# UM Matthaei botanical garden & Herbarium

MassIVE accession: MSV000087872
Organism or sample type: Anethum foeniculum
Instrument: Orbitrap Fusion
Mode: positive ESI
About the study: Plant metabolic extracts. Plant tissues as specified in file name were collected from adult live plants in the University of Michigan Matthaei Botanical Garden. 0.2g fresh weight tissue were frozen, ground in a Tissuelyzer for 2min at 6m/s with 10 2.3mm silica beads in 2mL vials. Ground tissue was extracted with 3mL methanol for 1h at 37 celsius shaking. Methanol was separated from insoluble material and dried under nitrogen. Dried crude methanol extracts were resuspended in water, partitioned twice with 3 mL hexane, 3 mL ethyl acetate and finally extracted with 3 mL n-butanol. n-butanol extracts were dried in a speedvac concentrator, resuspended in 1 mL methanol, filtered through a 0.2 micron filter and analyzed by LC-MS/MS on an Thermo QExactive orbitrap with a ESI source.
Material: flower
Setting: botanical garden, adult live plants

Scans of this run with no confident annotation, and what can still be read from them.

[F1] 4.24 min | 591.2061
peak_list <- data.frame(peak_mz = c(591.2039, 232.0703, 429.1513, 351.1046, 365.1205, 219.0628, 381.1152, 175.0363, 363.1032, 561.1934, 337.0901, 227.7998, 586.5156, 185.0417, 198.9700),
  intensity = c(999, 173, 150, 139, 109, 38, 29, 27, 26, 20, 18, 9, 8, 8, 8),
  annotation = c("precursor", "C11H13NaO4+•", "C21H26NaO8+", "C15H20NaO8+", "C16H22NaO8+", "C10H12NaO4+", "C16H22NaO9+", "C8H8NaO3+", NA, "C26H34NaO12+", "C14H18NaO8+", NA, NA, "C6H10NaO5+", "CH4NaO10+"))
Interpretation: Tentatively Citrusin B, COc1cc(C(O)C(CO)Oc2c(OC)cc(C=CCO)cc2OC)ccc1OC1OC(CO)C(O)C(O)C1O or a related isomer (C27H36O13, [M+Na]+). Likely class: Lignan glycosides. Confidence 0.61.
Chance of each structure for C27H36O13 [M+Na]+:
Citrusin B, COc1cc(C(O)C(CO)Oc2c(OC)cc(C=CCO)cc2OC)ccc1OC1OC(CO)C(O)C(O)C1O, p=0.61
none of these, p=0.39

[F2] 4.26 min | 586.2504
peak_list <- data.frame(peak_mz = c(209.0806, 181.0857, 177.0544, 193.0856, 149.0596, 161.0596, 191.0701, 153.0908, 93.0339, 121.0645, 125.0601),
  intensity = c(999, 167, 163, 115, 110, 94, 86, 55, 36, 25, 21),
  annotation = c("C11H13O4+", "C10H13O3+", "C10H9O3+", "C11H13O3+", "C9H9O2+", "C10H9O2+", "C11H11O3+", "C9H13O2+", NA, NA, NA))
Interpretation: Tentatively Citrusin B, COc1cc(C(O)C(CO)Oc2c(OC)cc(C=CCO)cc2OC)ccc1OC1OC(CO)C(O)C(O)C1O or a related isomer (C27H36O13, [M+NH4]+). Confidence 0.52.
Chance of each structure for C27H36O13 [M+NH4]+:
Citrusin B, COc1cc(C(O)C(CO)Oc2c(OC)cc(C=CCO)cc2OC)ccc1OC1OC(CO)C(O)C(O)C1O, p=0.30
Guaiacylglycerol beta-sinapyl ether 7-O-glucoside, COc1cc(C(OC2OC(CO)C(O)C(O)C2O)C(CO)Oc2c(OC)cc(C=CCO)cc2OC)ccc1O, p=0.11
COc1cc(C(O)C(CO)Oc2c(OC)cc(C=CCOC3OC(CO)C(O)C(O)C3O)cc2OC)ccc1O, p=0.03
none of these, p=0.56

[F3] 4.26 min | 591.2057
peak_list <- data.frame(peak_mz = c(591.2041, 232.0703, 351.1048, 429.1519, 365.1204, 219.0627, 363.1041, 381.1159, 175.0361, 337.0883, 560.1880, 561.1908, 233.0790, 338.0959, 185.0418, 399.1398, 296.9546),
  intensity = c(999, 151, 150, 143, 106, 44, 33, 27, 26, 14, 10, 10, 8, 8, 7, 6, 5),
  annotation = c("precursor", "C11H13NaO4+•", "C15H20NaO8+", "C21H26NaO8+", "C16H22NaO8+", "C10H12NaO4+", "C16H20NaO8+", "C16H22NaO9+", "C8H8NaO3+", "C14H18NaO8+", NA, NA, "C11H14NaO4+", NA, "C6H10NaO5+", "C20H24NaO7+", NA))
Interpretation: Tentatively Citrusin B, COc1cc(C(O)C(CO)Oc2c(OC)cc(C=CCO)cc2OC)ccc1OC1OC(CO)C(O)C(O)C1O or a related isomer (C27H36O13, [M+Na]+). Likely class: Lignan glycosides. Confidence 0.61.
Chance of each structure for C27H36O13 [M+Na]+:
Citrusin B, COc1cc(C(O)C(CO)Oc2c(OC)cc(C=CCO)cc2OC)ccc1OC1OC(CO)C(O)C(O)C1O, p=0.61
none of these, p=0.39

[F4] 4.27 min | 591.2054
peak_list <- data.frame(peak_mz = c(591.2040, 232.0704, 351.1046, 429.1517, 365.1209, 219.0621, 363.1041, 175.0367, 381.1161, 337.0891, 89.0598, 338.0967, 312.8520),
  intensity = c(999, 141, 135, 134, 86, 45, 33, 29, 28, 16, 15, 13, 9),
  annotation = c("precursor", "C11H13NaO4+•", "C15H20NaO8+", "C21H26NaO8+", "C16H22NaO8+", "C10H12NaO4+", "C16H20NaO8+", "C8H8NaO3+", "C16H22NaO9+", "C14H18NaO8+", "C4H9O2+", NA, NA))
Interpretation: Tentatively Citrusin B, COc1cc(C(O)C(CO)Oc2c(OC)cc(C=CCO)cc2OC)ccc1OC1OC(CO)C(O)C(O)C1O or a related isomer (C27H36O13, [M+Na]+). Likely class: Lignan glycosides. Confidence 0.61.
Chance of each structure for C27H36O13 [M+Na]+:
Citrusin B, COc1cc(C(O)C(CO)Oc2c(OC)cc(C=CCO)cc2OC)ccc1OC1OC(CO)C(O)C(O)C1O, p=0.61
none of these, p=0.39

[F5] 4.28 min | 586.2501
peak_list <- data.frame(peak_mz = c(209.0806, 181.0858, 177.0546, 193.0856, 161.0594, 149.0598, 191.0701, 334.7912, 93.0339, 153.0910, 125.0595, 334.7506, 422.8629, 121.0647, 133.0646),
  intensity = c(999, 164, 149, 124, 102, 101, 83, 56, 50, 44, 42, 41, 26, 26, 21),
  annotation = c("C11H13O4+", "C10H13O3+", "C10H9O3+", "C11H13O3+", "C10H9O2+", "C9H9O2+", "C11H11O3+", NA, "C6H5O+", "C9H13O2+", "C7H9O2+", NA, NA, NA, NA))
Interpretation: Tentatively Citrusin B, COc1cc(C(O)C(CO)Oc2c(OC)cc(C=CCO)cc2OC)ccc1OC1OC(CO)C(O)C(O)C1O or a related isomer (C27H36O13, [M+NH4]+). Confidence 0.52.
Chance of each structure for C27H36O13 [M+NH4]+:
Citrusin B, COc1cc(C(O)C(CO)Oc2c(OC)cc(C=CCO)cc2OC)ccc1OC1OC(CO)C(O)C(O)C1O, p=0.30
Guaiacylglycerol beta-sinapyl ether 7-O-glucoside, COc1cc(C(OC2OC(CO)C(O)C(O)C2O)C(CO)Oc2c(OC)cc(C=CCO)cc2OC)ccc1O, p=0.11
COc1cc(C(O)C(CO)Oc2c(OC)cc(C=CCOC3OC(CO)C(O)C(O)C3O)cc2OC)ccc1O, p=0.03
none of these, p=0.56

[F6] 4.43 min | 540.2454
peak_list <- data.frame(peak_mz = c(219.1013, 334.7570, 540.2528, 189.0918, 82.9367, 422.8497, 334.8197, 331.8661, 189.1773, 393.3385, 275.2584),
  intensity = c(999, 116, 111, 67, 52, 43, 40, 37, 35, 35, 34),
  annotation = c("C13H15O3+", NA, NA, "C12H13O2+", NA, NA, NA, NA, NA, NA, NA))
Interpretation: Tentatively Isolariciresinol 9-O-glucoside, COc1cc(C2c3cc(O)c(OC)cc3CC(COC3OC(CO)C(O)C(O)C3O)C2CO)ccc1O or a related isomer (C26H34O11, [M+NH4]+). Confidence 0.57.
Chance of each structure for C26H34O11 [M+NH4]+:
Isolariciresinol 9-O-glucoside, COc1cc(C2c3cc(O)c(OC)cc3CC(COC3OC(CO)C(O)C(O)C3O)C2CO)ccc1O, p=0.14
Isolariciresinol 9'-O-glucoside, COc1cc(C2c3cc(O)c(OC)cc3CC(CO)C2COC2OC(CO)C(O)C(O)C2O)ccc1O, p=0.06
none of these, p=0.80

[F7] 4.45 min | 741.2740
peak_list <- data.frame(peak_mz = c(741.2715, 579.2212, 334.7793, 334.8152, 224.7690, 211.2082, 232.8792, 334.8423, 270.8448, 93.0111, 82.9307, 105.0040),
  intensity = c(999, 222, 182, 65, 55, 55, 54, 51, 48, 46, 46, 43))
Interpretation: Best ion formula, uncertain: C36H46NaO15+. This ion alone may not settle the call.

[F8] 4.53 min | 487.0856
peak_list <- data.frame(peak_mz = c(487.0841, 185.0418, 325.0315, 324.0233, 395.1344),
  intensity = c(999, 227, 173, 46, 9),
  annotation = c("precursor", "C6H10NaO5+", "C15H10NaO7+", "C15H9NaO7+•", NA))
Interpretation: Tentatively Hyperoside, O=c1c(OC2OC(CO)C(O)C(O)C2O)c(-c2ccc(O)c(O)c2)oc2cc(O)cc(O)c12 or a related isomer (C21H20O12, [M+Na]+). Likely class: Flavonoids. Confidence 0.65.
Chance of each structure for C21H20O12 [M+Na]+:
Hyperoside, O=c1c(OC2OC(CO)C(O)C(O)C2O)c(-c2ccc(O)c(O)c2)oc2cc(O)cc(O)c12, p=0.65
Isoquercitroside, O=c1c(OC2OC(C(O)CO)C(O)C2O)c(-c2ccc(O)c(O)c2)oc2cc(O)cc(O)c12, p=0.08
none of these, p=0.27

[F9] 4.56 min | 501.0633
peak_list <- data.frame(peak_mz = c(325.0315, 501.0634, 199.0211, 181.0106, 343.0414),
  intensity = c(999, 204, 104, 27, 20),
  annotation = c("C15H10NaO7+", "precursor", "C6H8NaO6+", NA, NA))
Interpretation: [M+Na]+ of C21H18O13; probably Quercetin-3-O-glucuronide, O=C(O)C1OC(Oc2c(-c3ccc(O)c(O)c3)oc3cc(O)cc(O)c3c2=O)C(O)C(O)C1O or a near isomer. Likely class: Flavonoids. Confidence 0.84.
Chance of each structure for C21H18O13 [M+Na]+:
Quercetin-3-O-glucuronide, O=C(O)C1OC(Oc2c(-c3ccc(O)c(O)c3)oc3cc(O)cc(O)c3c2=O)C(O)C(O)C1O, p=0.84
none of these, p=0.16

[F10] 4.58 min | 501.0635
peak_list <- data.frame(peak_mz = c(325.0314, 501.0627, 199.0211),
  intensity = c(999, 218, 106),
  annotation = c("C15H10NaO7+", "precursor", "C6H8NaO6+"))
Interpretation: [M+Na]+ of C21H18O13; probably Quercetin-3-O-glucuronide, O=C(O)C1OC(Oc2c(-c3ccc(O)c(O)c3)oc3cc(O)cc(O)c3c2=O)C(O)C(O)C1O or a near isomer. Likely class: Flavonoids. Confidence 0.84.
Chance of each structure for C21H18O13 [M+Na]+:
Quercetin-3-O-glucuronide, O=C(O)C1OC(Oc2c(-c3ccc(O)c(O)c3)oc3cc(O)cc(O)c3c2=O)C(O)C(O)C1O, p=0.84
none of these, p=0.16

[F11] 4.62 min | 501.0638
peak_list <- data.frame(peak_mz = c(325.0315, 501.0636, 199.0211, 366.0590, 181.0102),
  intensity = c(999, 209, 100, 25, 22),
  annotation = c("C15H10NaO7+", "precursor", "C6H8NaO6+", NA, NA))
Interpretation: [M+Na]+ of C21H18O13; probably Quercetin-3-O-glucuronide, O=C(O)C1OC(Oc2c(-c3ccc(O)c(O)c3)oc3cc(O)cc(O)c3c2=O)C(O)C(O)C1O or a near isomer. Confidence 0.84.
Chance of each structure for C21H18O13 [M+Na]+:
Quercetin-3-O-glucuronide, O=C(O)C1OC(Oc2c(-c3ccc(O)c(O)c3)oc3cc(O)cc(O)c3c2=O)C(O)C(O)C1O, p=0.84
none of these, p=0.16

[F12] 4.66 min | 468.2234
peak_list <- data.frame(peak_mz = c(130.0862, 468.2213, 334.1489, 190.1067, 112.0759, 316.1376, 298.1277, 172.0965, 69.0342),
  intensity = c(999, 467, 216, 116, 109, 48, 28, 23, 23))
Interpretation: Ranked ion formulas (unconfirmed): C23H34NO9+, score 0.74; C24H38NO4S2+, score 0.09. Assuming C23H34NO9+: main product ions: 334.1489 C14H24NO8+, 190.1067 C8H16NO4+.

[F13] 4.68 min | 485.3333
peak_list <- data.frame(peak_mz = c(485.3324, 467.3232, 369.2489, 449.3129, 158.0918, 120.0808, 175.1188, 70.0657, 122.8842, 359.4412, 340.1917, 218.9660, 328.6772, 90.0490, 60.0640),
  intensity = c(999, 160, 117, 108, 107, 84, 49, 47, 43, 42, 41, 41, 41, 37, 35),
  annotation = c("precursor", "C24H43N4O5+", "C18H33N4O4+", "C24H41N4O4+", "C6H12N3O2+", "C8H10N+", "C6H15N4O2+", "C4H8N+", NA, NA, NA, NA, NA, NA, NA))
Interpretation: Best ion formula, uncertain: C24H45N4O6+. Confidence 0.81.

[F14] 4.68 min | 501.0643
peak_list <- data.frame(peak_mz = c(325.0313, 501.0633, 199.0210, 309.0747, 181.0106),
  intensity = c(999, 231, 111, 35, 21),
  annotation = c("C15H10NaO7+", "precursor", "C6H8NaO6+", NA, NA))
Interpretation: [M+Na]+ of C21H18O13; probably Quercetin-3-O-glucuronide, O=C(O)C1OC(Oc2c(-c3ccc(O)c(O)c3)oc3cc(O)cc(O)c3c2=O)C(O)C(O)C1O or a near isomer. Likely class: Flavonoids. Confidence 0.84.
Chance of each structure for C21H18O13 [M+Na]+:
Quercetin-3-O-glucuronide, O=C(O)C1OC(Oc2c(-c3ccc(O)c(O)c3)oc3cc(O)cc(O)c3c2=O)C(O)C(O)C1O, p=0.84
none of these, p=0.16

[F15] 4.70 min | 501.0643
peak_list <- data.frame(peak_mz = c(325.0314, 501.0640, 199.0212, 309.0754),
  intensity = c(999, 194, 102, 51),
  annotation = c("C15H10NaO7+", "precursor", "C6H8NaO6+", "C18H13O5+"))
Interpretation: [M+Na]+ of C21H18O13; probably Quercetin-3-O-glucuronide, O=C(O)C1OC(Oc2c(-c3ccc(O)c(O)c3)oc3cc(O)cc(O)c3c2=O)C(O)C(O)C1O or a near isomer. Confidence 0.84.
Chance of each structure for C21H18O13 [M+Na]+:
Quercetin-3-O-glucuronide, O=C(O)C1OC(Oc2c(-c3ccc(O)c(O)c3)oc3cc(O)cc(O)c3c2=O)C(O)C(O)C1O, p=0.84
none of these, p=0.16

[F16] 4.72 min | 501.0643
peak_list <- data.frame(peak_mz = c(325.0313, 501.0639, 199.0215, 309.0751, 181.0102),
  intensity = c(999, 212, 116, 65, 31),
  annotation = c("C15H10NaO7+", "precursor", "C6H8NaO6+", NA, NA))
Interpretation: [M+Na]+ of C21H18O13; probably Quercetin-3-O-glucuronide, O=C(O)C1OC(Oc2c(-c3ccc(O)c(O)c3)oc3cc(O)cc(O)c3c2=O)C(O)C(O)C1O or a near isomer. Likely class: Flavonoids. Confidence 0.84.
Chance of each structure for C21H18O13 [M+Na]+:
Quercetin-3-O-glucuronide, O=C(O)C1OC(Oc2c(-c3ccc(O)c(O)c3)oc3cc(O)cc(O)c3c2=O)C(O)C(O)C1O, p=0.84
none of these, p=0.16

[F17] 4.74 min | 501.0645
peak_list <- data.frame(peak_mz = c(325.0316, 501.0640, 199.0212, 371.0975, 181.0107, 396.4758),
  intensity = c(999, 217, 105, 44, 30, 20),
  annotation = c("C15H10NaO7+", "precursor", "C6H8NaO6+", NA, NA, NA))
Interpretation: [M+Na]+ of C21H18O13; probably Quercetin-3-O-glucuronide, O=C(O)C1OC(Oc2c(-c3ccc(O)c(O)c3)oc3cc(O)cc(O)c3c2=O)C(O)C(O)C1O or a near isomer. Likely class: Flavonoids. Confidence 0.83.
Chance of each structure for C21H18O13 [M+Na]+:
Quercetin-3-O-glucuronide, O=C(O)C1OC(Oc2c(-c3ccc(O)c(O)c3)oc3cc(O)cc(O)c3c2=O)C(O)C(O)C1O, p=0.83
none of these, p=0.17

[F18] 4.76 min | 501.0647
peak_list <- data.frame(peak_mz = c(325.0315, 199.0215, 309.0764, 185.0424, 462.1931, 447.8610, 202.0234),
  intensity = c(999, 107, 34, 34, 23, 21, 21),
  annotation = c("C15H10NaO7+", "C6H8NaO6+", NA, NA, NA, NA, NA))
Interpretation: [M+Na]+ of C21H18O13; probably Quercetin-3-O-glucuronide, O=C(O)C1OC(Oc2c(-c3ccc(O)c(O)c3)oc3cc(O)cc(O)c3c2=O)C(O)C(O)C1O or a near isomer. Likely class: Flavonoids. Confidence 0.73.
Chance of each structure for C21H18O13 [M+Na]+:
Quercetin-3-O-glucuronide, O=C(O)C1OC(Oc2c(-c3ccc(O)c(O)c3)oc3cc(O)cc(O)c3c2=O)C(O)C(O)C1O, p=0.73
none of these, p=0.27

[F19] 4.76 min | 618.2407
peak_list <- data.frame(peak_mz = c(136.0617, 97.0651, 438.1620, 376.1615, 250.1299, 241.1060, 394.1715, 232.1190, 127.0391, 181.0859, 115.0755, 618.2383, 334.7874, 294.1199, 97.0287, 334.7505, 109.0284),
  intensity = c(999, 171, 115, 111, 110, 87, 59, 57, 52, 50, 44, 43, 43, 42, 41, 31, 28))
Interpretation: Small ions: 127.0391 C6H7O3+, 97.0651 C6H9O+.
